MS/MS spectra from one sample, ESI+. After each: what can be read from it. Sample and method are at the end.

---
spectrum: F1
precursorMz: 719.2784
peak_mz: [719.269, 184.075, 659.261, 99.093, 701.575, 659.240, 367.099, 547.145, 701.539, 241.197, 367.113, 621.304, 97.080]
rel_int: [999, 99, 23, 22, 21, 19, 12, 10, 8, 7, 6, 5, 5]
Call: Mass differences fit C2H4O2 to 659.261. Fragments with one fitting formula: 99.093 C5H11N2+. Eluted at 4.7 min.

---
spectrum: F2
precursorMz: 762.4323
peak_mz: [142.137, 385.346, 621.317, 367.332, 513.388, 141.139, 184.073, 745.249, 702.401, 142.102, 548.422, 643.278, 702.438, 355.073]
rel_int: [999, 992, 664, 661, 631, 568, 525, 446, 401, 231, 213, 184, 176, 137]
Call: Fragments with one fitting formula: 141.139 C8H17N2+. Eluted at 4.7 min.

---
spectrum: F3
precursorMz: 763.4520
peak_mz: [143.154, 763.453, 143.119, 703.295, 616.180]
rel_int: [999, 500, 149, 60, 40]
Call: Fragments with one fitting formula: 143.154 C8H19N2+, 143.119 C7H15N2O+. Eluted at 4.7 min.

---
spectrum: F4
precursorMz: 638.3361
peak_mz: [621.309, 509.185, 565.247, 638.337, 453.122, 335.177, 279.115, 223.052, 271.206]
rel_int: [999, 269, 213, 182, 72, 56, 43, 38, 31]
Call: Mass differences fit NH3 to 621.309. Main product ions: 621.309 C33H51O7P2+, 565.247 C29H43O7P2+, 509.185 C25H35O7P2+, 453.122 C21H27O7P2+. Best ion formula, uncertain: C33H54NO7P2+. Eluted at 4.8 min.
Ranked candidates for C33H50O7P2 [M+NH4]+: CC(C)(C)c1ccc(OP2OCC3(CO2)COP(=O)(Oc2ccc(C(C)(C)C)cc2C(C)(C)C)OC3)c(C(C)(C)C)c1 (39%) | other (61%)

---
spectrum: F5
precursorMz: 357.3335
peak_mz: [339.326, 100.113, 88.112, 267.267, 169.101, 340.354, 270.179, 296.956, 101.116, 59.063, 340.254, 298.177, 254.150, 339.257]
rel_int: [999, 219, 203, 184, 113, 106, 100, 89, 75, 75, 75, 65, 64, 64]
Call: Mass differences fit H2O to 339.326. Best ion formula, uncertain: C22H45O3+. A better scan would help confirm this. Eluted at 4.8 min.
Ranked candidates for C22H44O3 [M+H]+: 3-hydroxybutyl octadecanoate, CCCCCCCCCCCCCCCCCC(=O)OCCC(C)O (10%) | other (90%)

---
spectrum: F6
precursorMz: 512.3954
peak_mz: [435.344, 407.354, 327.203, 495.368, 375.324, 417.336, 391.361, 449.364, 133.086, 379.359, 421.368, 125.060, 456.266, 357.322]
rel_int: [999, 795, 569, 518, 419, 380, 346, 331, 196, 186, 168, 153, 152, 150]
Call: Fragment formulas: 495.368 C29H51O6+, 407.354 C26H47O3+, 375.324 C25H43O2+. Best ion formula, uncertain: C29H54NO6+. Eluted at 4.8 min.

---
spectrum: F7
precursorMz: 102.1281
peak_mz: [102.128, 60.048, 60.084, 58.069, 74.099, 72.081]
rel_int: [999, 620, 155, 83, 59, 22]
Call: Best ion formula, uncertain: C6H16N+. Eluted at 4.8 min.

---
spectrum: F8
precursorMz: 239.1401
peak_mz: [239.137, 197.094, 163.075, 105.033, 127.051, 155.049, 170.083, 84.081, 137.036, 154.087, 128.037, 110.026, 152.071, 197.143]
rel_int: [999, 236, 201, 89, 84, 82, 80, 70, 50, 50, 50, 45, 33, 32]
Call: Mass differences fit C3H6 to 197.094. Fragments with one fitting formula: 84.081 C5H10N+. Commonly read as 84.081 (lysine or pipecolate immonium), though other structures fit. Eluted at 4.9 min.

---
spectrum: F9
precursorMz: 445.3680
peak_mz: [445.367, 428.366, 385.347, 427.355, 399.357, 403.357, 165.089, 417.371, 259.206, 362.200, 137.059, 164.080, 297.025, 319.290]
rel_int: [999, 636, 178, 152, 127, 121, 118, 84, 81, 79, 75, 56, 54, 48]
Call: Mass differences fit C2H4O2 to 385.347. Fragments: 417.371 C28H49O2+, 403.357 C27H47O2+, 385.347 C27H45O+, 259.206 C18H27O+. Best ion formula, uncertain: C29H49O3+. Eluted at 4.9 min.
Ranked candidates for C29H48O3 [M+H]+: CCC(CCC(C)C1CCC2=C3C(O)C4OC45CC(O)CCC5(C)C3CCC21C)C(C)C (20%) | CCC1(O)CCC2(C)C(=CCC3C2C(=O)CC2(C)C(C(C)CCC(O)C(C)C)CCC32)C1 (3%) | other (77%)

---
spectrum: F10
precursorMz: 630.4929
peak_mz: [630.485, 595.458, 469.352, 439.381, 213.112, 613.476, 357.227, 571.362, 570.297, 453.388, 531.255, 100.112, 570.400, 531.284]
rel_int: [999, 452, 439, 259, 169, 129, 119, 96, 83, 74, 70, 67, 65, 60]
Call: Mass differences fit H2O + NH3 to 595.458. Fragments with one fitting formula: 100.112 C6H14N+. Eluted at 4.9 min.

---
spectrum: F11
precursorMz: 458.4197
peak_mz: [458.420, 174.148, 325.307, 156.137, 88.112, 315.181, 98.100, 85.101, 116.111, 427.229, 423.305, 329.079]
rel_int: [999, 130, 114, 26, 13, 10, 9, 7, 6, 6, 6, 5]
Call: Fragments with one fitting formula: 88.112 C5H14N+, 85.101 C6H13+. Eluted at 4.9 min.

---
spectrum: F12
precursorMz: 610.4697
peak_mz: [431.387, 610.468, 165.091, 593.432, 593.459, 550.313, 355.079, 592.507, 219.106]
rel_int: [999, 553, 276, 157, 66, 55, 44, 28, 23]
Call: [M+NH4]+ of C35H60O7; a weak lead is Cc1c(C)c2c(c(C)c1OC1OC(CO)C(O)C(O)C1O)CCC(C)(CCCC(C)CCCC(C)CCCC(C)C)O2 or something close to it. Eluted at 4.9 min.
Ranked candidates for C35H60O7 [M+NH4]+: Cc1c(C)c2c(c(C)c1OC1OC(CO)C(O)C(O)C1O)CCC(C)(CCCC(C)CCCC(C)CCCC(C)C)O2 (68%) | Cc1c(C)c2c(c(C)c1OC1OC(C(O)CO)C(O)C1O)CCC(C)(CCCC(C)CCCC(C)CCCC(C)C)O2 (5%) | other (27%)

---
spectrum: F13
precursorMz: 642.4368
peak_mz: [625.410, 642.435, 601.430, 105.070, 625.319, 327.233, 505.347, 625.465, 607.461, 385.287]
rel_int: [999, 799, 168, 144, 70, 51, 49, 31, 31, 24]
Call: Mass differences fit NH3 to 625.410. Assigned ions: 625.410 C38H57O7+, 327.233 C22H31O2+, 105.070 C8H9+. Best ion formula, uncertain: C38H60NO7+. Eluted at 4.9 min.
Ranked candidates for C38H56O7 [M+NH4]+: CCCCCCCCCCCCCCCC(=O)OCC(O)C1OC(c2ccc(C)cc2)OC2COC(c3ccc(C)cc3)OC21 (in silico) (10%) | other (90%)

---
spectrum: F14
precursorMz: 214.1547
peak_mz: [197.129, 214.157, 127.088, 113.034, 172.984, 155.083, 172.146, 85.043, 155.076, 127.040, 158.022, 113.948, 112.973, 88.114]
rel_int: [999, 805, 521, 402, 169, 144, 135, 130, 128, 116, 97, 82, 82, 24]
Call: Mass differences fit NH3 to 197.129, C3H9N to 155.083. Candidate ion formulas, none certain: C10H20N3O2+, score 0.86. If right, neutral C10H19N3O2, [M+H]+. If C10H20N3O2+: main product ions: 197.129 C10H17N2O2+, 127.088 C6H11N2O+, 113.034 C4H5N2O2+. Eluted at 5.0 min.

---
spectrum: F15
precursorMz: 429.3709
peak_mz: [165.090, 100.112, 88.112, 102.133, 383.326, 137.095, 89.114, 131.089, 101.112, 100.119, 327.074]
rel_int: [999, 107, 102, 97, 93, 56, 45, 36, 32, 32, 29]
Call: Fragments with one fitting formula: 100.112 C6H14N+, 88.112 C5H14N+. Eluted at 5.0 min.

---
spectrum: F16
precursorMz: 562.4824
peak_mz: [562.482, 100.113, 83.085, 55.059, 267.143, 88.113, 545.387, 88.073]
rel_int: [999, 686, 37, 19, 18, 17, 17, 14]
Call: Fragments with one fitting formula: 100.113 C6H14N+, 83.085 C6H11+. Candidate ion formulas, none certain: C35H64NO4+, score 0.73. Eluted at 5.0 min.

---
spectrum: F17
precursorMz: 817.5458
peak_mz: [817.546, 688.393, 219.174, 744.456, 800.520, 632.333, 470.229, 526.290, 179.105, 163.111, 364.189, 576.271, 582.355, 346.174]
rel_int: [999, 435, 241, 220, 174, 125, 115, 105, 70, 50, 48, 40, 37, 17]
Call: Mass differences fit NH3 to 800.520. Best ion formula, uncertain: C48H73N4O7+. A better scan would help confirm this. Eluted at 5.0 min.

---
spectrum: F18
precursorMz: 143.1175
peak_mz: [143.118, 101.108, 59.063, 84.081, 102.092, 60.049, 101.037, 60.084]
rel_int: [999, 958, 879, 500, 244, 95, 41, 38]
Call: Mass differences fit C2H2O to 101.108. Main product ions: 102.092 C5H12NO+, 101.108 C5H13N2+, 84.081 C5H10N+. Likely formula C7H14N2O ([M+H]+, ion C7H15N2O+). Eluted at 5.0 min.

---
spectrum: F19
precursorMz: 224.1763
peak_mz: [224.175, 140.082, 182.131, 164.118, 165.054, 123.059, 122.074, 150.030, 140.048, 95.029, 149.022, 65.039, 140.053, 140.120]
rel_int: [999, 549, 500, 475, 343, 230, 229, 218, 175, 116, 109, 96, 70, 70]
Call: Mass differences fit C3H6 to 182.131. Fragments with one fitting formula: 65.039 C5H5+. Eluted at 5.0 min.

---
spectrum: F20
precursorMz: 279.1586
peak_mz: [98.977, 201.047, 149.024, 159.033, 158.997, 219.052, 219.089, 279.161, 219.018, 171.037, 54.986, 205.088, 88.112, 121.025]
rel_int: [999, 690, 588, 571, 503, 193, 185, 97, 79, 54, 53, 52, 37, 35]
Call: Probably not a sample metabolite as such: calcium adduct ion, CaC10H27N2O4+. Eluted at 5.0 min.

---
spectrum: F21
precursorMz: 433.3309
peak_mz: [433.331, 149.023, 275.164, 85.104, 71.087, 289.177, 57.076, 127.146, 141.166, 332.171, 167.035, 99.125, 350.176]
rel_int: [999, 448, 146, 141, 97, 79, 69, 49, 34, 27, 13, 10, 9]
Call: Ion formula C27H45O4+; adduct and structure open. A better scan would help confirm this. Eluted at 5.0 min.

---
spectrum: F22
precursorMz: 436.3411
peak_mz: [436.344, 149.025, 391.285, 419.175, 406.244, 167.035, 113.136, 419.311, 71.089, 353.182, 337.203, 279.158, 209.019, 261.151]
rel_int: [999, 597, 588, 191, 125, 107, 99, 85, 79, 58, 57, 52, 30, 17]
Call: Mass differences fit C2H7N to 391.285. Likely formula C26H42O4 ([M+NH4]+, ion C26H46NO4+). A better scan would help confirm this. Eluted at 5.0 min.

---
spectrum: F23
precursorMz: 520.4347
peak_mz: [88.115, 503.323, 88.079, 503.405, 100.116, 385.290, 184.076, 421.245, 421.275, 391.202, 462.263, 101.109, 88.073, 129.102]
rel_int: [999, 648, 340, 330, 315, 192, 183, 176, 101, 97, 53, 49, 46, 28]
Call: Best ion formula, uncertain: C30H59NNaO4+. Another ion of the same compound would help confirm this. Eluted at 5.0 min.

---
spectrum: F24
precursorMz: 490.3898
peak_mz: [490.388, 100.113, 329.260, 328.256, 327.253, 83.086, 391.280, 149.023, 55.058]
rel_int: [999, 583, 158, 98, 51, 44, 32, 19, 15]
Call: Likely formula C30H51NO4 ([M+H]+, ion C30H52NO4+). A better scan would help confirm this. Eluted at 5.1 min.

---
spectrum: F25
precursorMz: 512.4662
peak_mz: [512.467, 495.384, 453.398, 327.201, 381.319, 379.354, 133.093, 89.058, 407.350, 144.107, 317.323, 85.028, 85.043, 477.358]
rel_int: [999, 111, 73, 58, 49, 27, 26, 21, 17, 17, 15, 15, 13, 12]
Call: Best ion formula, uncertain: C31H62NO4+. A better scan would help confirm this. Eluted at 5.1 min.

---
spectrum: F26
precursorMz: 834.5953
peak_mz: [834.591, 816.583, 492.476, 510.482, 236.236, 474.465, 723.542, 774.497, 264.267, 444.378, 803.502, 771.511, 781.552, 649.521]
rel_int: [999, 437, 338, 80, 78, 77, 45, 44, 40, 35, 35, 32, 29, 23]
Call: Assigned ions: 816.583 C44H82NO12+, 492.476 C32H62NO2+. Tentatively the lipid Hex2Cer 32:1;O2 (C44H83NO13, [M+H]+). Eluted at 5.2 min.

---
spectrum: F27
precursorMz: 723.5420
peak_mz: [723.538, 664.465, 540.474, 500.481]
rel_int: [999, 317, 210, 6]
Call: Tentatively the lipid SM 34:2;O2 (C39H77N2O6P, [M+Na]+). Eluted at 5.2 min.

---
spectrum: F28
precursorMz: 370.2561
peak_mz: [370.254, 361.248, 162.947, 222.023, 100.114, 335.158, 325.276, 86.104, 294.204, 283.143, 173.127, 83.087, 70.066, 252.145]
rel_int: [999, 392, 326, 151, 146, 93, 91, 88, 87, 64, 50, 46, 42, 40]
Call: Fragments with one fitting formula: 83.087 C6H11+, 70.066 C4H8N+. Eluted at 5.3 min.

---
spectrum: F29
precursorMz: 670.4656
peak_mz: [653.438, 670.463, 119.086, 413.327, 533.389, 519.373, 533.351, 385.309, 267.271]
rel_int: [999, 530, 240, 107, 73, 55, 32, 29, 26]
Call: Fragments with one fitting formula: 119.086 C9H11+. Candidate ion formulas, none certain: C38H65NNaO7+, score 0.10. Eluted at 5.4 min.

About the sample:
Sample origin: Homo sapiens
Material: plasma
Treatment: peak exercise
Method: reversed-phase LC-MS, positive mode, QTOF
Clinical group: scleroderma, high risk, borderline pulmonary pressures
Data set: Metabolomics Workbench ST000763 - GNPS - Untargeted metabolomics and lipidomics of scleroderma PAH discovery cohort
